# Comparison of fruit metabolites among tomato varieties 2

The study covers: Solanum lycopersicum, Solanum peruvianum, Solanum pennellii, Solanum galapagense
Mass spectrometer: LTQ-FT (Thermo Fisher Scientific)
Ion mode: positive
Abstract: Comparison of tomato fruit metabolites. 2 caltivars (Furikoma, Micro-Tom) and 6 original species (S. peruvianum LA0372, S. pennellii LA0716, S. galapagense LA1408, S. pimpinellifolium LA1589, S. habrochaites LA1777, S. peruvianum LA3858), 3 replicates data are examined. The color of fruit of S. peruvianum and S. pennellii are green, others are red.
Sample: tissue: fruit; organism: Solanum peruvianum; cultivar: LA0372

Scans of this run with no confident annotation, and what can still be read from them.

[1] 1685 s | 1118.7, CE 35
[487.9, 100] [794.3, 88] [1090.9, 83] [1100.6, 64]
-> Ion formula probably C60H96N9O11+. Another ion of the same compound would help confirm this.

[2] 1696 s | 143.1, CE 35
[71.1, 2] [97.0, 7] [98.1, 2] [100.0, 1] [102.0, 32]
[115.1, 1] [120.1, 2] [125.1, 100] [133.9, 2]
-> Ion formula probably C7H15N2O+.

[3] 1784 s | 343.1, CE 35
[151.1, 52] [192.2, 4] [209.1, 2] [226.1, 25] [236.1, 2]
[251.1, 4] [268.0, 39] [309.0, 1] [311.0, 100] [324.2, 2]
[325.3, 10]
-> Ion formula probably C12H15N4O4S2+.

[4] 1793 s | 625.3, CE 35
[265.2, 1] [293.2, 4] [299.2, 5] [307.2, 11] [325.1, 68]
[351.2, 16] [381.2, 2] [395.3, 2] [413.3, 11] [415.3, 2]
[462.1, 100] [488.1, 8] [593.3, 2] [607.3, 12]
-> Tentatively Grossamide or its isomer, COc1cc(C2Oc3c(OC)cc(C=CC(=O)NCCc4ccc(O)cc4)cc3C2C(=O)NCCc2ccc(O)cc2)ccc1O or a related isomer (C36H36N2O8, [M+H]+). A better scan would help confirm this. Estimated probability 0.69.
Possible structures for C36H36N2O8 [M+H]+ (probability): Grossamide or its isomer, COc1cc(C2Oc3c(OC)cc(C=CC(=O)NCCc4ccc(O)cc4)cc3C2C(=O)NCCc2ccc(O)cc2)ccc1O 0.27; Heliotropamide, COc1cc(C=C2C(=O)N(CCc3ccc(O)cc3)C(c3ccc(O)c(OC)c3)C2C(=O)NCCc2ccc(O)cc2)ccc1O 0.04; COc1ccc(C2Oc3c(O)cc(C=CC(=O)NCCc4ccc(O)cc4)cc3C2C(=O)NCCc2ccc(O)cc2)cc1OC 0.04; COc1cc(O)cc(C2Oc3c(OC)cc(C=CC(=O)NCCc4ccc(O)cc4)cc3C2C(=O)NCCc2ccc(O)cc2)c1 0.03; other 0.62

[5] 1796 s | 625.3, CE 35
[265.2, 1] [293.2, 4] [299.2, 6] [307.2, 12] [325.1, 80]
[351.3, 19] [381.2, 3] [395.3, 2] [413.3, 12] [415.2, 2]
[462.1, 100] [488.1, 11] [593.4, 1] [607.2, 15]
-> Tentatively Grossamide or its isomer, COc1cc(C2Oc3c(OC)cc(C=CC(=O)NCCc4ccc(O)cc4)cc3C2C(=O)NCCc2ccc(O)cc2)ccc1O or a related isomer (C36H36N2O8, [M+H]+). A better scan would help confirm this. Estimated probability 0.69.
Possible structures for C36H36N2O8 [M+H]+ (probability): Grossamide or its isomer, COc1cc(C2Oc3c(OC)cc(C=CC(=O)NCCc4ccc(O)cc4)cc3C2C(=O)NCCc2ccc(O)cc2)ccc1O 0.27; Heliotropamide, COc1cc(C=C2C(=O)N(CCc3ccc(O)cc3)C(c3ccc(O)c(OC)c3)C2C(=O)NCCc2ccc(O)cc2)ccc1O 0.04; COc1ccc(C2Oc3c(O)cc(C=CC(=O)NCCc4ccc(O)cc4)cc3C2C(=O)NCCc2ccc(O)cc2)cc1OC 0.04; COc1cc(O)cc(C2Oc3c(OC)cc(C=CC(=O)NCCc4ccc(O)cc4)cc3C2C(=O)NCCc2ccc(O)cc2)c1 0.03; other 0.62

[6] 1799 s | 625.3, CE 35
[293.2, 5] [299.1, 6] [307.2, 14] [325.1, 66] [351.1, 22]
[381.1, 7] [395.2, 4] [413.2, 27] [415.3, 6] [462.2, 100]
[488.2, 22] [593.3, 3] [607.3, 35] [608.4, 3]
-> Tentatively Grossamide or its isomer, COc1cc(C2Oc3c(OC)cc(C=CC(=O)NCCc4ccc(O)cc4)cc3C2C(=O)NCCc2ccc(O)cc2)ccc1O or a related isomer (C36H36N2O8, [M+H]+). A better scan would help confirm this. Estimated probability 0.69.
Possible structures for C36H36N2O8 [M+H]+ (probability): Grossamide or its isomer, COc1cc(C2Oc3c(OC)cc(C=CC(=O)NCCc4ccc(O)cc4)cc3C2C(=O)NCCc2ccc(O)cc2)ccc1O 0.27; Heliotropamide, COc1cc(C=C2C(=O)N(CCc3ccc(O)cc3)C(c3ccc(O)c(OC)c3)C2C(=O)NCCc2ccc(O)cc2)ccc1O 0.04; COc1ccc(C2Oc3c(O)cc(C=CC(=O)NCCc4ccc(O)cc4)cc3C2C(=O)NCCc2ccc(O)cc2)cc1OC 0.04; COc1cc(O)cc(C2Oc3c(OC)cc(C=CC(=O)NCCc4ccc(O)cc4)cc3C2C(=O)NCCc2ccc(O)cc2)c1 0.03; other 0.62

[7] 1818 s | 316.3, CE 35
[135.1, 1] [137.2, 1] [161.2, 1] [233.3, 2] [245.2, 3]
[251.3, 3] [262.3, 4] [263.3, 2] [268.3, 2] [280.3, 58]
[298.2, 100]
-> The ion is C18H38NO3+. A better scan would help confirm this.

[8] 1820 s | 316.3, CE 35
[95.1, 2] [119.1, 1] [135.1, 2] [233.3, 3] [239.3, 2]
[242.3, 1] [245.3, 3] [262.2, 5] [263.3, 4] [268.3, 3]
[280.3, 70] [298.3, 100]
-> Ion formula probably C18H38NO3+. A better scan would help confirm this.

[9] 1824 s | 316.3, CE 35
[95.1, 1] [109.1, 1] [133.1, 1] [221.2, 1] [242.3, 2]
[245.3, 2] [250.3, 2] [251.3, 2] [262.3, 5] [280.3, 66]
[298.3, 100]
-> Ion formula probably C18H38NO3+. A better scan would help confirm this.

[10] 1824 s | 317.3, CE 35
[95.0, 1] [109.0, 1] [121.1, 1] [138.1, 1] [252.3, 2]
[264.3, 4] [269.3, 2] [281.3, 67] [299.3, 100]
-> Ion formula probably C18H38NO3+. The selected precursor is its M+1 isotope peak.

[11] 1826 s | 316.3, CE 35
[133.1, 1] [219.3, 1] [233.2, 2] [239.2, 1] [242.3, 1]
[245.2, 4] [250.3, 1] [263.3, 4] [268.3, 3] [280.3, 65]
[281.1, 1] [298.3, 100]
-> Ion formula probably C18H38NO3+. A better scan would help confirm this.

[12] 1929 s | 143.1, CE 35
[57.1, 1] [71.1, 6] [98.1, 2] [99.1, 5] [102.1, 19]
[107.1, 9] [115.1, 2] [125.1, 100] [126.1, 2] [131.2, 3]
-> Ion formula probably C7H15N2O+.

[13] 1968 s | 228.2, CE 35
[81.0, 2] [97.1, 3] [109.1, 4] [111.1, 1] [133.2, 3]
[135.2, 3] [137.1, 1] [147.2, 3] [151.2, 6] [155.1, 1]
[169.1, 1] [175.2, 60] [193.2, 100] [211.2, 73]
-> The ion is C13H26NO2+. A better scan would help confirm this.

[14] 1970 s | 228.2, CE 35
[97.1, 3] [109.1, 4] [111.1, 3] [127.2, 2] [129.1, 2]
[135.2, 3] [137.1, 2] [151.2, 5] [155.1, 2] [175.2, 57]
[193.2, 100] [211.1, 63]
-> The ion is C13H26NO2+. A better scan would help confirm this.

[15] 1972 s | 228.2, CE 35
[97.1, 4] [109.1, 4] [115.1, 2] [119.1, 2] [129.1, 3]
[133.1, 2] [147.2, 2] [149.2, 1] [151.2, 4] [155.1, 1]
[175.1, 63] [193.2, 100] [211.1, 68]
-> The ion is C13H26NO2+. A better scan would help confirm this.

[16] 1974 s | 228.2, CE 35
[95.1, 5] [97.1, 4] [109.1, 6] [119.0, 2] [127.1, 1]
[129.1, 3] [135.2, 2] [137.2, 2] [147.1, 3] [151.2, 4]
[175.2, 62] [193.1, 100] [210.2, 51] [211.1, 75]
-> Ion formula probably C13H26NO2+. A better scan would help confirm this.

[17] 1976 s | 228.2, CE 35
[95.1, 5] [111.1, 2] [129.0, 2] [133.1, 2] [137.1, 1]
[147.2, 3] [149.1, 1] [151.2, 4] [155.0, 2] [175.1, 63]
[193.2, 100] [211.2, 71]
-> The ion is C13H26NO2+. A better scan would help confirm this.

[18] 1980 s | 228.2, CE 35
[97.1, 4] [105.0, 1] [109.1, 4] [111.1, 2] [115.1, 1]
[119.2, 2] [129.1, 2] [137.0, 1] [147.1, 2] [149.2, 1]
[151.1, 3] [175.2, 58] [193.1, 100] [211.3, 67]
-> Ion formula probably C13H26NO2+. A better scan would help confirm this.

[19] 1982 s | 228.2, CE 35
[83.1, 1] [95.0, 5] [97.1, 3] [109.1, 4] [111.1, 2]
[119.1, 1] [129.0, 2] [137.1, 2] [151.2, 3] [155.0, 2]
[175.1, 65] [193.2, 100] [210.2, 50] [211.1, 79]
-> Ion formula probably C13H26NO2+. A better scan would help confirm this.

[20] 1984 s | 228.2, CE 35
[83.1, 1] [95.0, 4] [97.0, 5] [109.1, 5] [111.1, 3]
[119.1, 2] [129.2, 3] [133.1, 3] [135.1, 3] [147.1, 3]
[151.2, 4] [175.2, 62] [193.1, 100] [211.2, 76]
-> Ion formula probably C13H26NO2+. A better scan would help confirm this.

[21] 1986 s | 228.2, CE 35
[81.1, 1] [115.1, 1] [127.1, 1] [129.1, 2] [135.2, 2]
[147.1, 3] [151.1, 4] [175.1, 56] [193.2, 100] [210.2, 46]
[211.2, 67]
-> Ion formula probably C13H26NO2+. A better scan would help confirm this.

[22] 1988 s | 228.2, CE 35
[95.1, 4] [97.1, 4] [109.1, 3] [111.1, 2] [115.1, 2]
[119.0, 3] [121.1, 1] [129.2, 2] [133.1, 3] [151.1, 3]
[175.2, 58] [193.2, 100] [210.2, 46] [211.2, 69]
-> Ion formula probably C13H26NO2+. A better scan would help confirm this.

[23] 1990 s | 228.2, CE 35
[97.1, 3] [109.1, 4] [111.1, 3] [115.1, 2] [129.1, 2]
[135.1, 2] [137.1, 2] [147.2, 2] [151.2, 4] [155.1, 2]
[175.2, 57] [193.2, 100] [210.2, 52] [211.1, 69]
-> The ion is C13H26NO2+. A better scan would help confirm this.

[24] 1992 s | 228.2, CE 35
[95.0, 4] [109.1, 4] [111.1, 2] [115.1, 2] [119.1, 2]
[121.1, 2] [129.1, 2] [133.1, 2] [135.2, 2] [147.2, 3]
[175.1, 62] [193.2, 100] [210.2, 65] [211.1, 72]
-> Ion formula probably C13H26NO2+. A better scan would help confirm this.

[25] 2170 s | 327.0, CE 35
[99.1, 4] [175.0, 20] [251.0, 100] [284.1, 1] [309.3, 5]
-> Likely inorganic or metal-containing ion. Estimated probability 0.80.

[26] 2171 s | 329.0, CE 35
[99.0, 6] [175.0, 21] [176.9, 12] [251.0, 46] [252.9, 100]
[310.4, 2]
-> Likely inorganic or metal-containing ion. Estimated probability 0.65.

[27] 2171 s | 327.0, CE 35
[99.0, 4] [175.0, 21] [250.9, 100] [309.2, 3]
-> Likely inorganic or metal-containing ion. A better scan would help confirm this. Estimated probability 0.78.

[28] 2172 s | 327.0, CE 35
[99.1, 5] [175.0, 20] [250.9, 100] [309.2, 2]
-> Likely inorganic or metal-containing ion. A better scan would help confirm this. Estimated probability 0.78.

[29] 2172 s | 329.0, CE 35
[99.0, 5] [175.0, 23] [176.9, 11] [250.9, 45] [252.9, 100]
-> Likely inorganic or metal-containing ion. Estimated probability 0.65.
